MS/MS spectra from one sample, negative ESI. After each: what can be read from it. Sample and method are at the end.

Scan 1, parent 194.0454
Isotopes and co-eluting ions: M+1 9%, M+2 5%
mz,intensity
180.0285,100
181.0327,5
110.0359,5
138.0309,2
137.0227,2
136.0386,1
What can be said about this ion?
Ion formula C9H8NO4-; adduct and structure open. This scan alone may not settle the call. Observed at 260 s. Collision energy 35.

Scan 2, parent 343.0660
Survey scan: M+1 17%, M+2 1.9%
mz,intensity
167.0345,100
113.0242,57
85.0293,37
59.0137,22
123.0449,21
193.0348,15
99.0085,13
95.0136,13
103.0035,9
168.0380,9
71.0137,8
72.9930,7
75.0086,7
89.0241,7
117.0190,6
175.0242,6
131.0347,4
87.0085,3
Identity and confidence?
Tentatively Vanillic acid glucuronide, COc1cc(C(=O)OC2OC(C(=O)O)C(O)C(O)C2O)ccc1O or a related isomer (C14H16O10, [M-H]-). Observed at 260 s. Collision energy 35.
Peak formulas, by exact mass: 193.0348 = C6H9O7-; 175.0242 = C6H7O6-; 167.0345 = C8H7O4-; 123.0449 = C7H7O2-; 117.0190 = C4H5O4-; 113.0242 = C5H5O3-; 103.0035 = C3H3O4-; 99.0085 = C4H3O3-; 95.0136 = C5H3O2-; 89.0241 = C3H5O3-; 85.0293 = C4H5O2-; 75.0086 = C2H3O3-; 72.9930 = C2HO3-; 71.0137 = C3H3O2-; 59.0137 = C2H3O2-

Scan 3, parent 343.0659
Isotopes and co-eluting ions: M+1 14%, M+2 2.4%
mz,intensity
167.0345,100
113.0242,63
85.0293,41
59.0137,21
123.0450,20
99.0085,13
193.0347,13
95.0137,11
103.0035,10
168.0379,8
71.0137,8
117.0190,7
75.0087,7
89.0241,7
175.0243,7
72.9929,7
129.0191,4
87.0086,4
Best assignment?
Tentatively Vanillic acid glucuronide, COc1cc(C(=O)OC2OC(C(=O)O)C(O)C(O)C2O)ccc1O or a related isomer (C14H16O10, [M-H]-). Observed at 262 s. Collision energy 35.
Peak formulas, by exact mass: 193.0347 = C6H9O7-; 175.0243 = C6H7O6-; 167.0345 = C8H7O4-; 129.0191 = C5H5O4-; 123.0450 = C7H7O2-; 117.0190 = C4H5O4-; 113.0242 = C5H5O3-; 103.0035 = C3H3O4-; 99.0085 = C4H3O3-; 95.0137 = C5H3O2-; 89.0241 = C3H5O3-; 87.0086 = C3H3O3-; 85.0293 = C4H5O2-; 75.0087 = C2H3O3-; 72.9929 = C2HO3-; 71.0137 = C3H3O2-; 59.0137 = C2H3O2-

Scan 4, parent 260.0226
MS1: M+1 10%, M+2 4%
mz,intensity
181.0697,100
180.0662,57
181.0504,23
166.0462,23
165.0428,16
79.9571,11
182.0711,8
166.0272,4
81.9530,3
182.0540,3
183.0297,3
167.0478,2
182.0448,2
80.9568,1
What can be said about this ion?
C9H10NO6S-; most likely C9H11NO6S as [M-H]-. No structure assigned. Much of the strong signal is not assigned to this ion. Observed at 262 s. Collision energy 35.

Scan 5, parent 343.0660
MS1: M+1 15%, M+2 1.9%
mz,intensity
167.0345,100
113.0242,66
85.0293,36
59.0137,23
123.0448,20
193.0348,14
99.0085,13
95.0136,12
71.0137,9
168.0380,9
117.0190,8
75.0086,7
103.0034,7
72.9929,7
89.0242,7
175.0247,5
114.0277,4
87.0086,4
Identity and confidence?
Tentatively Vanillic acid glucuronide, COc1cc(C(=O)OC2OC(C(=O)O)C(O)C(O)C2O)ccc1O or a related isomer (C14H16O10, [M-H]-). Observed at 263 s. Collision energy 35.
Peak formulas, by exact mass: 193.0348 = C6H9O7-; 175.0247 = C6H7O6-; 167.0345 = C8H7O4-; 123.0448 = C7H7O2-; 117.0190 = C4H5O4-; 113.0242 = C5H5O3-; 103.0034 = C3H3O4-; 99.0085 = C4H3O3-; 95.0136 = C5H3O2-; 89.0242 = C3H5O3-; 87.0086 = C3H3O3-; 85.0293 = C4H5O2-; 75.0086 = C2H3O3-; 72.9929 = C2HO3-; 71.0137 = C3H3O2-; 59.0137 = C2H3O2-

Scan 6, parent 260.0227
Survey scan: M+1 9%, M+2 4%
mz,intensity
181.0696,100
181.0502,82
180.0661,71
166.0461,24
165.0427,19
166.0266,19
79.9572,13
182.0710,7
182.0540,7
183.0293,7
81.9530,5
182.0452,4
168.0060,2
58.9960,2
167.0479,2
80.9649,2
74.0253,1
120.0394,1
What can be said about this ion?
C9H10NO6S-; most likely C9H11NO6S as [M-H]-. No structure assigned. Observed at 263 s. Collision energy 35.
Peak formulas, by exact mass: 183.0293 = C8H7O5-; 182.0452 = C8H8NO4-; 181.0502 = C9H9O4-; 180.0661 = C9H10NO3-; 166.0266 = C8H6O4-•; 165.0427 = C8H7NO3-•

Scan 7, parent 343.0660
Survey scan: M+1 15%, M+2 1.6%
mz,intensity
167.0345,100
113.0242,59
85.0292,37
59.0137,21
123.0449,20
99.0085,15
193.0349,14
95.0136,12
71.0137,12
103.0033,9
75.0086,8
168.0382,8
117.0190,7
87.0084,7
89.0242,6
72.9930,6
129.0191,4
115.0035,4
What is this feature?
Tentatively Vanillic acid glucuronide, COc1cc(C(=O)OC2OC(C(=O)O)C(O)C(O)C2O)ccc1O or a related isomer (C14H16O10, [M-H]-). Observed at 264 s. Collision energy 35.
Peak formulas, by exact mass: 193.0349 = C6H9O7-; 167.0345 = C8H7O4-; 129.0191 = C5H5O4-; 123.0449 = C7H7O2-; 117.0190 = C4H5O4-; 115.0035 = C4H3O4-; 113.0242 = C5H5O3-; 103.0033 = C3H3O4-; 99.0085 = C4H3O3-; 95.0136 = C5H3O2-; 89.0242 = C3H5O3-; 87.0084 = C3H3O3-; 85.0292 = C4H5O2-; 75.0086 = C2H3O3-; 72.9930 = C2HO3-; 71.0137 = C3H3O2-; 59.0137 = C2H3O2-

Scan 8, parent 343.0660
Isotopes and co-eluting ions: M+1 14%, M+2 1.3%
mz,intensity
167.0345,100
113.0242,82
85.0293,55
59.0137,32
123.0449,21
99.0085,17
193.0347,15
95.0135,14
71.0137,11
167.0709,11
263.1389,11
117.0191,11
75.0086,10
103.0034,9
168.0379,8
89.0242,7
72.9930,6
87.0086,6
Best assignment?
Tentatively Vanillic acid glucuronide, COc1cc(C(=O)OC2OC(C(=O)O)C(O)C(O)C2O)ccc1O or a related isomer (C14H16O10, [M-H]-). Observed at 265 s. Collision energy 35.
Peak formulas, by exact mass: 193.0347 = C6H9O7-; 167.0709 = C9H11O3-; 167.0345 = C8H7O4-; 123.0449 = C7H7O2-; 117.0191 = C4H5O4-; 113.0242 = C5H5O3-; 103.0034 = C3H3O4-; 99.0085 = C4H3O3-; 95.0135 = C5H3O2-; 89.0242 = C3H5O3-; 87.0086 = C3H3O3-; 85.0293 = C4H5O2-; 75.0086 = C2H3O3-; 72.9930 = C2HO3-; 71.0137 = C3H3O2-; 59.0137 = C2H3O2-

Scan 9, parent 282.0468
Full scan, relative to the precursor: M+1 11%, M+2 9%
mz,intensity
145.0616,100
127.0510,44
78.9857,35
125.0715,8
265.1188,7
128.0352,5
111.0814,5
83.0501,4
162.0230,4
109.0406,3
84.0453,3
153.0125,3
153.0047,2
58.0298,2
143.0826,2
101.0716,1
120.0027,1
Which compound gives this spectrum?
Ion formula C9H16NO5S2-; adduct and structure open. This scan alone may not settle the call. Much of the strong signal is not assigned to this ion. Observed at 269 s. Collision energy 35.

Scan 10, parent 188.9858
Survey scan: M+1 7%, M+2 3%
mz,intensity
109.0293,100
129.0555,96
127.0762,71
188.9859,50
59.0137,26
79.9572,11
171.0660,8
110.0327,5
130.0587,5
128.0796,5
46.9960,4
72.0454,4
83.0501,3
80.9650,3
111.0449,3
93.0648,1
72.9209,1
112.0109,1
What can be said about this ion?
[M-H]- of C6H6O5S; best candidate, uncertain: Pyrocatechol sulfate, O=S(=O)(O)Oc1ccccc1O. Observed at 270 s. Collision energy 35.

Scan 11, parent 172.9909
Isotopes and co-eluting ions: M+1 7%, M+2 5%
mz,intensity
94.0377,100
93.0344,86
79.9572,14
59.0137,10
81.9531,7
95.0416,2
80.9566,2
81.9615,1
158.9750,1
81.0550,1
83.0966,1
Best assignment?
Ion formula C6H5O4S-; adduct and structure open. Observed at 271 s. Collision energy 35.
Peak formulas, by exact mass: 93.0344 = C6H5O-; 59.0137 = C2H3O2-

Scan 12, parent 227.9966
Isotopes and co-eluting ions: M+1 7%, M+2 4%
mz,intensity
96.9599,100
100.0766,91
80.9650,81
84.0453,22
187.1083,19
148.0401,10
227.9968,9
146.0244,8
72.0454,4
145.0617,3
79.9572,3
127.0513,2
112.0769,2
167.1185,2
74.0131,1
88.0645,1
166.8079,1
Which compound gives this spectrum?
[M-H]- of C8H7NO5S; best candidate, uncertain: 3-hydroxyindolin-2-one sulfate, O=S(=O)(O)OC1C(O)=Nc2ccccc21. Observed at 271 s. Collision energy 35.
Peak formulas, by exact mass: 227.9968 = C8H6NO5S- (precursor); 148.0401 = C8H6NO2-; 96.9599 = HO4S-; 80.9650 = HO3S-
Possible structures for C8H7NO5S [M-H]- (probability): 3-hydroxyindolin-2-one sulfate, O=S(=O)(O)OC1C(O)=Nc2ccccc21: 0.54; 1H-indol-3-yloxy hydrogen sulfate, O=S(=O)(O)OOc1c[nH]c2ccccc12: 0.03; other: 0.43

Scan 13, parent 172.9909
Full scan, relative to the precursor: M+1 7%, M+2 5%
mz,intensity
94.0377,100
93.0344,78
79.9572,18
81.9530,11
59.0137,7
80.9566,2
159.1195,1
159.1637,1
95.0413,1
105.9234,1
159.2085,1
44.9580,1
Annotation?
Ion formula C6H5O4S-; adduct and structure open. Much of the strong signal is not assigned to this ion. Observed at 272 s. Collision energy 35.

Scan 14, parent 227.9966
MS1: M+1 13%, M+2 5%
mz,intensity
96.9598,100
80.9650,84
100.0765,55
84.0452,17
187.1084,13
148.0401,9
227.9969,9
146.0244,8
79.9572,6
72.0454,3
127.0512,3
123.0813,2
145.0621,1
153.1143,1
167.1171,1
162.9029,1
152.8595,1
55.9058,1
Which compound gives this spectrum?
[M-H]- of C8H7NO5S; best candidate, uncertain: 3-hydroxyindolin-2-one sulfate, O=S(=O)(O)OC1C(O)=Nc2ccccc21. Observed at 272 s. Collision energy 35.
Peak formulas, by exact mass: 227.9969 = C8H6NO5S- (precursor); 148.0401 = C8H6NO2-; 96.9598 = HO4S-; 80.9650 = HO3S-
Possible structures for C8H7NO5S [M-H]- (probability): 3-hydroxyindolin-2-one sulfate, O=S(=O)(O)OC1C(O)=Nc2ccccc21: 0.55; 1H-indol-3-yloxy hydrogen sulfate, O=S(=O)(O)OOc1c[nH]c2ccccc12: 0.03; other: 0.42

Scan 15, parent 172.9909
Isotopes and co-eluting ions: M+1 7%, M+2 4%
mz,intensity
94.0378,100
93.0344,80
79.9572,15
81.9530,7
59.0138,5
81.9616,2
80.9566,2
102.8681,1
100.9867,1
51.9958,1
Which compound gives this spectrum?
Ion formula C6H5O4S-; adduct and structure open. Much of the strong signal is not assigned to this ion. Observed at 272 s. Collision energy 35.

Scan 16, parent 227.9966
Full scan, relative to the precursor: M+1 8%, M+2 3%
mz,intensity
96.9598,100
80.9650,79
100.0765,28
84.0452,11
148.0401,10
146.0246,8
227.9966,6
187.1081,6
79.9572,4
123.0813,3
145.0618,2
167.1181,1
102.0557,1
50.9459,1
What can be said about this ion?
[M-H]- of C8H7NO5S; best candidate, uncertain: 3-hydroxyindolin-2-one sulfate, O=S(=O)(O)OC1C(O)=Nc2ccccc21. Observed at 273 s. Collision energy 35.
Peak formulas, by exact mass: 227.9966 = C8H6NO5S- (precursor); 148.0401 = C8H6NO2-; 96.9598 = HO4S-; 80.9650 = HO3S-
Possible structures for C8H7NO5S [M-H]- (probability): 3-hydroxyindolin-2-one sulfate, O=S(=O)(O)OC1C(O)=Nc2ccccc21: 0.56; 1H-indol-3-yloxy hydrogen sulfate, O=S(=O)(O)OOc1c[nH]c2ccccc12: 0.03; other: 0.41

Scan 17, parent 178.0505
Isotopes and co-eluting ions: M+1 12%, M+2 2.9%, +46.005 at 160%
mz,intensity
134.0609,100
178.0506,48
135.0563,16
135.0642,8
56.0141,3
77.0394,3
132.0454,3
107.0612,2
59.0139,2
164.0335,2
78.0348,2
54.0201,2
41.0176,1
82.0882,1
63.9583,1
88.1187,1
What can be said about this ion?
[M-H]- of C9H9NO3; best candidate, uncertain: Hippuric acid, O=C(O)CNC(=O)c1ccccc1. Observed at 273 s. Collision energy 35.
Peak formulas, by exact mass: 178.0506 = C9H8NO3- (precursor); 134.0609 = C8H8NO-
Possible structures for C9H9NO3 [M-H]- (probability): Hippuric acid, O=C(O)CNC(=O)c1ccccc1: 0.68; other: 0.32

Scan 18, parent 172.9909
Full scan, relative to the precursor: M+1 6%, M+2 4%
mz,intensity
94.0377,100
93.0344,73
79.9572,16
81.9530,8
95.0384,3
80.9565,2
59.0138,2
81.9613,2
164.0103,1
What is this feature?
Ion formula C6H5O4S-; adduct and structure open. Much of the strong signal is not assigned to this ion. Observed at 274 s. Collision energy 35.

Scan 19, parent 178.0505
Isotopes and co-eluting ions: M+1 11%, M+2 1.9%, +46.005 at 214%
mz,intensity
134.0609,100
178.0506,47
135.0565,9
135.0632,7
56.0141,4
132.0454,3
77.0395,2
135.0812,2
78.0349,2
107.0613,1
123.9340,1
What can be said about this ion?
[M-H]- of C9H9NO3; best candidate, uncertain: Hippuric acid, O=C(O)CNC(=O)c1ccccc1. Observed at 274 s. Collision energy 35.
Peak formulas, by exact mass: 178.0506 = C9H8NO3- (precursor); 134.0609 = C8H8NO-
Possible structures for C9H9NO3 [M-H]- (probability): Hippuric acid, O=C(O)CNC(=O)c1ccccc1: 0.69; other: 0.31

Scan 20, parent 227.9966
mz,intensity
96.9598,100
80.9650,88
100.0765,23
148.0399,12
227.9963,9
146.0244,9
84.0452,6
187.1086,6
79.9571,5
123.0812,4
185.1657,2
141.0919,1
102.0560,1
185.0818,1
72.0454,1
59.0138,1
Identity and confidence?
[M-H]- of C8H7NO5S; best candidate, uncertain: 3-hydroxyindolin-2-one sulfate, O=S(=O)(O)OC1C(O)=Nc2ccccc21. Observed at 274 s. Collision energy 35.
Peak formulas, by exact mass: 227.9963 = C8H6NO5S- (precursor); 148.0399 = C8H6NO2-; 96.9598 = HO4S-; 80.9650 = HO3S-
Possible structures for C8H7NO5S [M-H]- (probability): 3-hydroxyindolin-2-one sulfate, O=S(=O)(O)OC1C(O)=Nc2ccccc21: 0.56; 1H-indol-3-yloxy hydrogen sulfate, O=S(=O)(O)OOc1c[nH]c2ccccc12: 0.03; other: 0.41

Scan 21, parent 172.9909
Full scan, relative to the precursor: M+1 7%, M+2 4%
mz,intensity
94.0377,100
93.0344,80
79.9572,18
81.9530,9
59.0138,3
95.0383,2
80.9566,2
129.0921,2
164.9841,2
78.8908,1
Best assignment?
Ion formula C6H5O4S-; adduct and structure open. Much of the strong signal is not assigned to this ion. Observed at 275 s. Collision energy 35.

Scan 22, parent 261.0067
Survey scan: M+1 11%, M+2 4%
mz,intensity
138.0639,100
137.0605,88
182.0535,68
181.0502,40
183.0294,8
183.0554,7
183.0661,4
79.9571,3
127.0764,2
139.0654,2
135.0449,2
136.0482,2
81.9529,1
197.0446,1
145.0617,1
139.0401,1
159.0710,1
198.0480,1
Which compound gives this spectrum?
Ion formula C9H9O7S-; adduct and structure open. Much of the strong signal is not assigned to this ion. Observed at 275 s. Collision energy 35.

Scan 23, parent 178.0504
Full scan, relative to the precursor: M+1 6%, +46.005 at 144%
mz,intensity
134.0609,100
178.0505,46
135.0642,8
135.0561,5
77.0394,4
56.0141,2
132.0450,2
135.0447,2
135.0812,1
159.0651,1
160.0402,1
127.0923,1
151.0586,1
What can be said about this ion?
[M-H]- of C9H9NO3; best candidate, uncertain: Hippuric acid, O=C(O)CNC(=O)c1ccccc1. Observed at 275 s. Collision energy 35.
Peak formulas, by exact mass: 178.0505 = C9H8NO3- (precursor); 134.0609 = C8H8NO-
Possible structures for C9H9NO3 [M-H]- (probability): Hippuric acid, O=C(O)CNC(=O)c1ccccc1: 0.69; other: 0.31

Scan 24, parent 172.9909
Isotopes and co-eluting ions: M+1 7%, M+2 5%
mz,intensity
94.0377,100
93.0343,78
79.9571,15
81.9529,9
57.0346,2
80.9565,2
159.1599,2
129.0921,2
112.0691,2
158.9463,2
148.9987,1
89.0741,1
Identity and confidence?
Ion formula C6H5O4S-; adduct and structure open. Much of the strong signal is not assigned to this ion. Observed at 276 s. Collision energy 35.

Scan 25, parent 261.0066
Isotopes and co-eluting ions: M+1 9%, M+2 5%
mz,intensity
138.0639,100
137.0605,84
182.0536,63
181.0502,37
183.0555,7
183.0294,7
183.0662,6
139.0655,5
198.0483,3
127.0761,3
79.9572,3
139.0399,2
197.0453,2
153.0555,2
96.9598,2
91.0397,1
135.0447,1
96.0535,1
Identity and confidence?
Ion formula C9H9O7S-; adduct and structure open. Much of the strong signal is not assigned to this ion. Observed at 276 s. Collision energy 35.

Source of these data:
Acquired on: Thermo Orbitrap Exploris 480
Preparation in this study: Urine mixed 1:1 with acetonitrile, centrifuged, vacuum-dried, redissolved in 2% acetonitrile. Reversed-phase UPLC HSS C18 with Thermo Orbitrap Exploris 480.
Sample metadata: run type: pooled QC; chromatography: Reversed phase; ACQUITY UPLC HSS C18 (100 x 2.1mm,1.8um); material: Urine
Title: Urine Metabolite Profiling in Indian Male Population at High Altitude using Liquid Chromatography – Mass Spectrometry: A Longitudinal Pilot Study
